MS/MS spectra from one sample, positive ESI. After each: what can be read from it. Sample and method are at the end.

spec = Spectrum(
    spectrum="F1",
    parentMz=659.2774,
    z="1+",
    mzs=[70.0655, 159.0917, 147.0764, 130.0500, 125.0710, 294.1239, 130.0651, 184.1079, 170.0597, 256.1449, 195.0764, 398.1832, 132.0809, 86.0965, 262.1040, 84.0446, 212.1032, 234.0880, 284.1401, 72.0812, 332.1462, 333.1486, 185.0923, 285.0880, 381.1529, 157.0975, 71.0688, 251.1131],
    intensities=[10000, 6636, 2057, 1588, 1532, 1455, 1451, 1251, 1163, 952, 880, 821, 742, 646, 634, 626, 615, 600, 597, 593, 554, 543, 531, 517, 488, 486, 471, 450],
    ann=["C4H8N+", "C10H11N2+", "C5H11N2O3+", "C5H8NO3+", "C6H9N2O+", "C17H16N3O2+", "C9H8N+", "C8H14N3O2+", "C11H8NO+", "C15H18N3O+", "C9H11N2O3+", "C20H24N5O4+", "C9H10N+", "C5H12N+", "", "C4H6NO+", "C9H14N3O3+", "C11H12N3O3+", "C16H18N3O2+", "C4H10N+", "", "", "C8H13N2O3+", "", "", "C7H13N2O2+", "", ""]
)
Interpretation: Likely NC(=O)CCC(NC(=O)C(CC(=O)O)NC(=O)C(Cc1c[nH]c2ccccc12)NC(=O)C1CCCN1C(=O)C(N)CC(N)=O)C(=O)O or a close isomer (C29H38N8O10, [M+H]+). Likely class: Polypeptides. Estimated probability 0.75. It comes off at 3.7 min.
Candidates for C29H38N8O10 [M+H]+, with the chance of each: NC(=O)CCC(NC(=O)C(CC(=O)O)NC(=O)C(Cc1c[nH]c2ccccc12)NC(=O)C1CCCN1C(=O)C(N)CC(N)=O)C(=O)O: 0.75 | other: 0.25

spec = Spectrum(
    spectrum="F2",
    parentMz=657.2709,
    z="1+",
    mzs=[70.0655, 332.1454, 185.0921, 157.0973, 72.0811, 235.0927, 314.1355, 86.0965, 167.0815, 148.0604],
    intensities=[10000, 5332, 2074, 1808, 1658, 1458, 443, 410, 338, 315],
    ann=["C4H8N+", "C13H22N3O7+", "C8H13N2O3+", "C7H13N2O2+", "C4H10N+", "C8H15N2O6+", "C13H20N3O6+", "C5H12N+", "", ""]
)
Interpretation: Best ion formula, uncertain: C27H41N6O13+. Estimated probability 0.52. It comes off at 3.7 min.

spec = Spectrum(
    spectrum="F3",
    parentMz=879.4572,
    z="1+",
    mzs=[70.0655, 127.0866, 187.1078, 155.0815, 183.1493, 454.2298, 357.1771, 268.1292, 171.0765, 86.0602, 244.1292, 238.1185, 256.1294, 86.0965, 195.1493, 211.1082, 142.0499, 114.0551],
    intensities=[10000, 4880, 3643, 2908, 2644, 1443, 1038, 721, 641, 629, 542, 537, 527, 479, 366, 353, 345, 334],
    ann=["C4H8N+", "C6H11N2O+", "C8H15N2O3+", "C7H11N2O2+", "C10H19N2O+", "", "", "C12H18N3O4+", "C7H11N2O3+", "C4H8NO+", "C10H18N3O4+", "C11H16N3O3+", "C11H18N3O4+", "C5H12N+", "", "", "", ""]
)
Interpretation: Best ion formula, uncertain: C39H63N10O13+. Estimated probability 0.66. It comes off at 3.7 min.

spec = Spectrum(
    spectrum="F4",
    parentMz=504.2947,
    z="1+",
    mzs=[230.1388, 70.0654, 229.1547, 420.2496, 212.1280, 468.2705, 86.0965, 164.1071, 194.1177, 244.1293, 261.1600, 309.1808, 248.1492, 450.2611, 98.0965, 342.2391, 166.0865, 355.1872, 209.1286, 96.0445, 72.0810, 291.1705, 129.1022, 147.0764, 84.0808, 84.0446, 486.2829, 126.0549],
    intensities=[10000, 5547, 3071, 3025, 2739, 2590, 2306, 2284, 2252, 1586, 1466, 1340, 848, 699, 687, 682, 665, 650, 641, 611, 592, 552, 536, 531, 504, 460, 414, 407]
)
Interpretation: Low-mass fragments fit 164.1071 C10H14NO+, 147.0764 C5H11N2O3+, 129.1022 C6H13N2O+, 98.0965 C6H12N+, 96.0445 C5H6NO+, 86.0965 C5H12N+, 84.0808 C5H10N+, 72.0810 C4H10N+, 70.0654 C4H8N+. No confident formula. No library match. It comes off at 3.7 min.

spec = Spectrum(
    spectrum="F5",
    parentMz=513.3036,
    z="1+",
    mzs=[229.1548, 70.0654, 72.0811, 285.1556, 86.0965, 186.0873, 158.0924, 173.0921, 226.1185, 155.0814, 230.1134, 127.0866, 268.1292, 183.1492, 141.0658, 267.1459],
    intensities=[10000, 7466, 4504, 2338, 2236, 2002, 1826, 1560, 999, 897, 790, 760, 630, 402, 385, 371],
    ann=["C11H21N2O3+", "C4H8N+", "C4H10N+", "C12H21N4O4+", "C5H12N+", "C7H12N3O3+", "C6H12N3O2+", "C7H13N2O3+", "C10H16N3O3+", "C7H11N2O2+", "C9H16N3O4+", "C6H11N2O+", "C12H18N3O4+", "C10H19N2O+", "", ""]
)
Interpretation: Best ion formula, uncertain: C23H41N6O7+. Estimated probability 0.59. It comes off at 3.8 min.

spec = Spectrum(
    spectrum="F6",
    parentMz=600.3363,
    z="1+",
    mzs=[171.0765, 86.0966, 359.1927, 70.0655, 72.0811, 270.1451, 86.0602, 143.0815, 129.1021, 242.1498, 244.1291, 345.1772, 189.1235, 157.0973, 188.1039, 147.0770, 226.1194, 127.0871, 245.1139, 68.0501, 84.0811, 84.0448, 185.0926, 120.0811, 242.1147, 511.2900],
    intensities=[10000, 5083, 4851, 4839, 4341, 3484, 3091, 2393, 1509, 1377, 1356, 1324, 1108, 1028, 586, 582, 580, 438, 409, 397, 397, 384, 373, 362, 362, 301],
    ann=["C7H11N2O3+", "C5H12N+", "C15H27N4O6+", "C4H8N+", "C4H10N+", "C12H20N3O4+", "C4H8NO+", "C6H11N2O2+", "C6H13N2O+", "C11H20N3O3+", "C10H18N3O4+", "C14H25N4O6+", "C8H17N2O3+", "C7H13N2O2+", "C7H14N3O3+", "C5H11N2O3+", "C10H16N3O3+", "C6H11N2O+", "", "", "", "", "", "", "", ""]
)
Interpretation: C26H46N7O9+; most likely C26H45N7O9 as [M+H]+. No structure assigned. Estimated probability 0.88. It comes off at 3.8 min.

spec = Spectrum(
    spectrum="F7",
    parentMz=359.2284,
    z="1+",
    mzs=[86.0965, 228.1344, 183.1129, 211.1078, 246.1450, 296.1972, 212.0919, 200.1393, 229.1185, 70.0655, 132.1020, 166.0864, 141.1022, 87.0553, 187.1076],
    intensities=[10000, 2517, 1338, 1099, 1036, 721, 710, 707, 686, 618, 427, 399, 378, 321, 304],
    ann=["C5H12N+", "C10H18N3O3+", "C9H15N2O2+", "C10H15N2O3+", "C10H20N3O4+", "C15H26N3O3+ (loss of CH5NO2)", "C10H14NO4+", "C9H18N3O2+", "C10H17N2O4+", "C4H8N+", "C6H14NO2+", "", "", "", ""]
)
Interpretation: [M+H]+ of C16H30N4O5; a weak lead is Leu-Asn-Ile, CCC(C)C(NC(=O)C(CC(N)=O)NC(=O)C(N)CC(C)C)C(=O)O or something close to it. Estimated probability 0.52. It comes off at 3.8 min.
Candidates for C16H30N4O5 [M+H]+, with the chance of each: Leu-Asn-Ile, CCC(C)C(NC(=O)C(CC(N)=O)NC(=O)C(N)CC(C)C)C(=O)O: 0.17 | Ile-Asn-Ile, CCC(C)C(N)C(=O)NC(CC(N)=O)C(=O)NC(C(=O)O)C(C)CC: 0.12 | Ile-Asn-Leu, CCC(C)C(N)C(=O)NC(CC(N)=O)C(=O)NC(CC(C)C)C(=O)O: 0.07 | Leu-Asn-Leu, CC(C)CC(N)C(=O)NC(CC(N)=O)C(=O)NC(CC(C)C)C(=O)O: 0.06 | other: 0.58

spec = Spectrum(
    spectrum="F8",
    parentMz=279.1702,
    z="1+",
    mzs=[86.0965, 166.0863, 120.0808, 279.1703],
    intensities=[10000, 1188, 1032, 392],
    ann=["C5H12N+", "C9H12NO2+", "C8H10N+", "C15H23N2O3+ precursor"]
)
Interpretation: [M+H]+ of C15H22N2O3; a weak lead is H-Leu-Phe-OH, CC(C)CC(N)C(=O)NC(Cc1ccccc1)C(=O)O or something close to it. Estimated probability 0.53. It comes off at 3.8 min.
Candidates for C15H22N2O3 [M+H]+, with the chance of each: H-Leu-Phe-OH, CC(C)CC(N)C(=O)NC(Cc1ccccc1)C(=O)O: 0.53 | H-Ile-Phe, CCC(C)C(N)C(=O)NC(Cc1ccccc1)C(=O)O: 0.06 | other: 0.41

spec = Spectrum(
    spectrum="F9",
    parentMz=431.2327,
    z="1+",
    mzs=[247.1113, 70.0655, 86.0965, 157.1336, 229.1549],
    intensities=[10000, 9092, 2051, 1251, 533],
    ann=["C10H19N2O3S+", "C4H8N+", "C5H12N+", "C8H17N2O+", "C11H21N2O3+"]
)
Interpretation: [M+H]+ of C19H34N4O5S; a weak lead is CSCCC(NC(=O)C1CCCN1C(=O)C(CC(C)C)NC(=O)C(C)N)C(=O)O or something close to it. Likely class: Polypeptides. Estimated probability 0.52. It comes off at 3.8 min.
Candidates for C19H34N4O5S [M+H]+, with the chance of each: CCC(C)C(NC(=O)C(C)N)C(=O)N1CCCC1C(=O)NC(CCSC)C(=O)O: 0.26 | CSCCC(NC(=O)C1CCCN1C(=O)C(CC(C)C)NC(=O)C(C)N)C(=O)O: 0.16 | other: 0.58

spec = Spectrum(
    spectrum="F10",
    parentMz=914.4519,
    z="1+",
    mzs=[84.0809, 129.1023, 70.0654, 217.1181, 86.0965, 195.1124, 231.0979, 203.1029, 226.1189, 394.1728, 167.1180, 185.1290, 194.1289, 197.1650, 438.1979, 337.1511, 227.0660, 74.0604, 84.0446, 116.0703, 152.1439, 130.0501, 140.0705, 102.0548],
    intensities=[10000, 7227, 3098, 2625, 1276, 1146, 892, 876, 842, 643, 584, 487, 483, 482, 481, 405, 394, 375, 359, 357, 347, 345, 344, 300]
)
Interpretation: Low-mass fragments fit 167.1180 C9H15N2O+, 129.1023 C6H13N2O+, 86.0965 C5H12N+, 84.0809 C5H10N+, 70.0654 C4H8N+. No confident formula. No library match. It comes off at 3.8 min.

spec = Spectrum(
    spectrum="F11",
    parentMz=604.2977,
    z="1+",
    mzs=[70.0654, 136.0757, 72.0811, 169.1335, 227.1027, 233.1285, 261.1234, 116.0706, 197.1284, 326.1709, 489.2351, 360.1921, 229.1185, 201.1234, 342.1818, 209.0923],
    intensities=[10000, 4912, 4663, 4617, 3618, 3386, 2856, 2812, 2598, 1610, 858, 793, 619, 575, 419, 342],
    ann=["C4H8N+", "C8H10NO+", "C4H10N+", "C9H17N2O+", "C10H15N2O4+", "C13H17N2O2+", "C14H17N2O3+", "C5H10NO2+", "C10H17N2O2+", "C15H24N3O5+", "C24H33N4O7+", "C19H26N3O4+", "C10H17N2O4+", "C9H17N2O3+", "C19H24N3O3+", ""]
)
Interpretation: Likely beta-casochemotide-1, CC(C)C(NC(=O)C1CCCN1C(=O)C(N)Cc1ccc(O)cc1)C(=O)NC(CCC(=O)O)C(=O)N1CCCC1C(=O)O or a close isomer (C29H41N5O9, [M+H]+). Likely class: Polypeptides. Estimated probability 0.77. It comes off at 3.8 min.
Candidates for C29H41N5O9 [M+H]+, with the chance of each: beta-casochemotide-1, CC(C)C(NC(=O)C1CCCN1C(=O)C(N)Cc1ccc(O)cc1)C(=O)NC(CCC(=O)O)C(=O)N1CCCC1C(=O)O: 0.77 | other: 0.23

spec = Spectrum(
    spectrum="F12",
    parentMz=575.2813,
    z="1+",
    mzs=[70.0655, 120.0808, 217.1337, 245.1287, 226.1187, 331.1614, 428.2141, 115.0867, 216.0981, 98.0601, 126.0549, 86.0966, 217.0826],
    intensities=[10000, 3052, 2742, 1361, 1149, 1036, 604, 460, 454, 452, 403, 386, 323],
    ann=["C4H8N+", "C8H10N+", "C13H17N2O+", "C14H17N2O2+", "C10H16N3O3+", "C13H23N4O6+", "C18H30N5O7+", "C5H11N2O+", "C8H14N3O4+", "C5H8NO+", "C6H8NO2+", "", ""]
)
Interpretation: Likely NC(=O)CCC(NC(=O)C1CCCN1C(=O)C1CCCN1C(=O)C(N)Cc1ccccc1)C(=O)NC(CO)C(=O)O or a close isomer (C27H38N6O8, [M+H]+). Likely class: Polypeptides. Estimated probability 0.74. It comes off at 3.8 min.
Candidates for C27H38N6O8 [M+H]+, with the chance of each: NC(=O)CCC(NC(=O)C1CCCN1C(=O)C1CCCN1C(=O)C(N)Cc1ccccc1)C(=O)NC(CO)C(=O)O: 0.74 | other: 0.26

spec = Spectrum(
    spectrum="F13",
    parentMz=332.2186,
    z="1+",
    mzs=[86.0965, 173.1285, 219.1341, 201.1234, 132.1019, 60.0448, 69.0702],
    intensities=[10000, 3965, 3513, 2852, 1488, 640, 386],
    ann=["C5H12N+", "C8H17N2O2+", "C9H19N2O4+", "C9H17N2O3+", "C6H14NO2+", "C2H6NO+", ""]
)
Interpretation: [M+H]+ of C15H29N3O5; a weak lead is Leu-Ser-Ile, CCC(C)C(NC(=O)C(CO)NC(=O)C(N)CC(C)C)C(=O)O or something close to it. Estimated probability 0.51. It comes off at 3.8 min.
Candidates for C15H29N3O5 [M+H]+, with the chance of each: Ile-Ser-Ile, CCC(C)C(N)C(=O)NC(CO)C(=O)NC(C(=O)O)C(C)CC: 0.11 | Leu-Ser-Leu, CC(C)CC(N)C(=O)NC(CO)C(=O)NC(CC(C)C)C(=O)O: 0.06 | Ile-Ser-Leu, CCC(C)C(N)C(=O)NC(CO)C(=O)NC(CC(C)C)C(=O)O: 0.04 | Leu-Ser-Ile, CCC(C)C(NC(=O)C(CO)NC(=O)C(N)CC(C)C)C(=O)O: 0.04 | other: 0.75

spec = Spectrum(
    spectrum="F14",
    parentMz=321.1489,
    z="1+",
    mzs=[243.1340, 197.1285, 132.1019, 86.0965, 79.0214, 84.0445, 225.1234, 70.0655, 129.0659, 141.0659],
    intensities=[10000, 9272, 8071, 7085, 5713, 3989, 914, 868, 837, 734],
    ann=["C11H19N2O4+ (loss of C2H6OS)", "C10H17N2O2+", "C6H14NO2+", "C5H12N+", "C2H7OS+", "C4H6NO+", "C11H17N2O3+ (loss of C2H8O2S)", "C4H8N+", "C5H9N2O2+", "C6H9N2O2+"]
)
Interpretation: Best ion formula, uncertain: C13H25N2O5S+. Likely class: Carboxylic acids and derivatives. Estimated probability 0.82. It comes off at 3.8 min.

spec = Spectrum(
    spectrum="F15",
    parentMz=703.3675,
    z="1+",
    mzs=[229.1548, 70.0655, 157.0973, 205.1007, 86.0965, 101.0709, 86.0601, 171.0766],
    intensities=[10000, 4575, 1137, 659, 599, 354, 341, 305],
    ann=["C11H21N2O3+", "C4H8N+", "C7H13N2O2+", "C16H13+", "C5H12N+", "", "", ""]
)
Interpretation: Best ion formula, uncertain: C32H52N6NaO10+. This ion alone may not settle the call. Estimated probability 0.66. It comes off at 3.9 min.

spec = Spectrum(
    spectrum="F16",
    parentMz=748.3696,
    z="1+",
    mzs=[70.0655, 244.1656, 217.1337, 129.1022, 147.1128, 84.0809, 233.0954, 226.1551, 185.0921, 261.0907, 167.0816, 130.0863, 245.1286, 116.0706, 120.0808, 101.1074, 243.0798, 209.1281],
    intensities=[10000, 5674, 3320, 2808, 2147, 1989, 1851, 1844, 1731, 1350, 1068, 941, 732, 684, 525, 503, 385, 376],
    ann=["C4H8N+", "C11H22N3O3+", "C13H17N2O+", "C6H13N2O+", "C6H15N2O2+", "C5H10N+", "", "C11H20N3O2+", "C8H13N2O3+", "", "C8H11N2O2+", "C6H12NO2+", "C14H17N2O2+", "C5H10NO2+", "C8H10N+", "C5H13N2+", "", ""]
)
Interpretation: Likely CSCCC(NC(=O)C(N)CCC(=O)O)C(=O)N1CCCC1C(=O)NC(Cc1ccccc1)C(=O)N1CCCC1C(=O)NC(CCCCN)C(=O)O or a close isomer (C35H53N7O9S, [M+H]+). Likely class: Polypeptides. Estimated probability 0.78. It comes off at 3.9 min.
Candidates for C35H53N7O9S [M+H]+, with the chance of each: CSCCC(NC(=O)C(N)CCC(=O)O)C(=O)N1CCCC1C(=O)NC(Cc1ccccc1)C(=O)N1CCCC1C(=O)NC(CCCCN)C(=O)O: 0.78 | other: 0.22

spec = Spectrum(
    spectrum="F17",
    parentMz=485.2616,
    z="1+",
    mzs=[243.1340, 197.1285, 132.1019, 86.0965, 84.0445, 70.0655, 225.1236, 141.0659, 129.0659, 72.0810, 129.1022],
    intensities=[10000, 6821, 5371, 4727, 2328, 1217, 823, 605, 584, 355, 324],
    ann=["C11H19N2O4+", "C10H17N2O2+", "C6H14NO2+", "C5H12N+", "C4H6NO+", "C4H8N+", "C11H17N2O3+", "C6H9N2O2+", "C5H9N2O2+", "", ""]
)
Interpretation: Best ion formula, uncertain: C22H37N4O8+. Likely class: Carboxylic acids and derivatives. Estimated probability 0.90. It comes off at 3.9 min.

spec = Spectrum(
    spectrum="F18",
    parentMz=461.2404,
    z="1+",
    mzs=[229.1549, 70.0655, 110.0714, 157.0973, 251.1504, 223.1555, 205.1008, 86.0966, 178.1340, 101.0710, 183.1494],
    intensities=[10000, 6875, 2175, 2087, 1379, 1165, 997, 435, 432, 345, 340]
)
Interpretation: Low-mass fragments fit 157.0973 C7H13N2O2+, 110.0714 C5H8N3+, 70.0655 C4H8N+. Ranked ion formulas (unconfirmed): C23H33N4O6+, score 0.21. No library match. It comes off at 3.9 min.

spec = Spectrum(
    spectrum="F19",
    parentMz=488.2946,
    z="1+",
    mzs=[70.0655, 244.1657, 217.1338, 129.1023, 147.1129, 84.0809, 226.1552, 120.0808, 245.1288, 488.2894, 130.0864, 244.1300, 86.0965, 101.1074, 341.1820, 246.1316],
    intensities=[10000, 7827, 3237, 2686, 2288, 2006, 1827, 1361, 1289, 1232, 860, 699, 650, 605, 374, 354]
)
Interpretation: Low-mass fragments fit 147.1129 C6H15N2O2+, 130.0864 C6H12NO2+, 129.1023 C6H13N2O+, 120.0808 C8H10N+, 101.1074 C5H13N2+, 86.0965 C5H12N+, 84.0809 C5H10N+, 70.0655 C4H8N+. Ranked ion formulas (unconfirmed): C27H42N3O3S+, score 0.15. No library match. It comes off at 3.9 min.

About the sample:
Instrument: Q Exactive
Preparation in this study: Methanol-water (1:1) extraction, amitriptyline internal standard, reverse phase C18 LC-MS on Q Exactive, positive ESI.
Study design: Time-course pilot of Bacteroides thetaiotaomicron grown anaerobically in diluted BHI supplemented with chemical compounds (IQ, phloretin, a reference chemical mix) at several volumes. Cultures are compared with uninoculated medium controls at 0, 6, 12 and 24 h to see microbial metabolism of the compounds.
Sample: treatment: none (BHI only); method: C18 reverse phase, positive ESI, Q Exactive; time: 12 h; setting: anaerobic; run type: medium control; extract: methanol-water (1:1); medium: diluted BHI
Study: Bacteroides thetaiotaomicron
Keywords: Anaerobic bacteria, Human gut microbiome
